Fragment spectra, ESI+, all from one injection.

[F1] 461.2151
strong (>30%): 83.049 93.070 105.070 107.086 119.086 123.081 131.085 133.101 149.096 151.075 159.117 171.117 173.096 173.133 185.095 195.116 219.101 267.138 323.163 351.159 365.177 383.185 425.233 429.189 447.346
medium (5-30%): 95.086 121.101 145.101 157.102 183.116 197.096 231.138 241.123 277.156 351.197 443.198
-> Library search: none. No confident formula. Low-mass fragments fit 173.133 C13H17+, 171.117 C13H15+, 159.117 C12H15+, 149.096 C10H13O+, 133.101 C10H13+, 131.085 C10H11+, 123.081 C8H11O+, 121.101 C9H13+, 119.086 C9H11+, 107.086 C8H11+, 105.070 C8H9+, 95.086 C7H11+, 93.070 C7H9+, 83.049 C5H7O+. RT 9.0 min.

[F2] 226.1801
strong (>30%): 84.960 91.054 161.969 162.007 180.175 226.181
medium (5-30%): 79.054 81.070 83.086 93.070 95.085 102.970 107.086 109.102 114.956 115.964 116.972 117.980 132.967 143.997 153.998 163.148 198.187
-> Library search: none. No confident formula. Low-mass fragments fit 163.148 C12H19+, 109.102 C8H13+, 107.086 C8H11+, 95.085 C7H11+, 93.070 C7H9+, 83.086 C6H11+, 81.070 C6H9+, 79.054 C6H7+. RT 9.1 min.

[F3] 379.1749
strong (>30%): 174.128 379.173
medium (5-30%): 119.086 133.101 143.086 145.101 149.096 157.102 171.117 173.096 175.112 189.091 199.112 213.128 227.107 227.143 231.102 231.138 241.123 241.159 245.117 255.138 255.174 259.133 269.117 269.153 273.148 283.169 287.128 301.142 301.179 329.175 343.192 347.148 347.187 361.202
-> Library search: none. No confident formula. Low-mass fragments fit 174.128 C12H16N+, 171.117 C13H15+, 149.096 C10H13O+, 143.086 C11H11+, 133.101 C10H13+, 119.086 C9H11+. RT 9.0 min.

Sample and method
Source given for the study: environmental samples
Mass spectrometer: Q Exactive
Preparation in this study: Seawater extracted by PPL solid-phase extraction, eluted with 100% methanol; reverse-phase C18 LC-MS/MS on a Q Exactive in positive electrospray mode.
This injection: latitude and longitude as deposited: 34.85 N, 121.60 W; extract: PPL solid-phase extraction, methanol elution; method: C18 reverse phase, positive ESI, Q Exactive; material: seawater dissolved organic matter
Data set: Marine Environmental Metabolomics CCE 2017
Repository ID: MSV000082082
